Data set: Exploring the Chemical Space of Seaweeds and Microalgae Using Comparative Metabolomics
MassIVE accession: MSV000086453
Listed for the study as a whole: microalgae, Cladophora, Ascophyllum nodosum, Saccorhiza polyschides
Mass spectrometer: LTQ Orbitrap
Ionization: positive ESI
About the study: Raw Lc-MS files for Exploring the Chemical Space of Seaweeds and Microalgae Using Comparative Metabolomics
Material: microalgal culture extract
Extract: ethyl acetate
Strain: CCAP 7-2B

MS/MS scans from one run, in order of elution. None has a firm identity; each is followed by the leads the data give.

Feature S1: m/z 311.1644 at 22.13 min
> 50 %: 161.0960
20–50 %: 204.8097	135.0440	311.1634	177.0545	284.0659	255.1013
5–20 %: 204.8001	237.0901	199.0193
Tentatively Avobenzone, COc1ccc(C(=O)CC(=O)c2ccc(C(C)(C)C)cc2)cc1 (C20H22O3, [M+H]+). Class: Linear 1,3-diarylpropanoids. Estimated probability 0.58.
Possible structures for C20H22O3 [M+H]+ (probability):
- Avobenzone, COc1ccc(C(=O)CC(=O)c2ccc(C(C)(C)C)cc2)cc1 58%
- none of these 42%
Peak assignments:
- 135.0440 C8H7O2+
- 161.0960 C11H13O+
- 177.0545 C10H9O3+
- 237.0901 C16H13O2+ (C4H10O lost)
- 255.1013 C16H15O3+ (C4H8 lost)
- 311.1634 C20H23O3+ precursor

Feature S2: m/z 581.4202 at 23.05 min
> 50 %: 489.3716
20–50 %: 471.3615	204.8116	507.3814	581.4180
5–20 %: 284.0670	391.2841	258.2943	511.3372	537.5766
Tentative composition C37H57O5+. Estimated probability 0.60.
Peak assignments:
- 391.2841 C24H39O4+
- 471.3615 C34H47O+
- 489.3716 C34H49O2+ (C3H8O3 lost)
- 581.4180 C37H57O5+ precursor

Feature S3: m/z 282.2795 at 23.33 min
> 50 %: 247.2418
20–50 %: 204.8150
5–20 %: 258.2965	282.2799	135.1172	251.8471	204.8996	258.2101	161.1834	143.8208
Tentative composition C18H36NO+. Estimated probability 0.73.
Peak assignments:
- 135.1172 C10H15+
- 247.2418 C18H31+ (H2O + NH3 lost)
- 282.2799 C18H36NO+ precursor
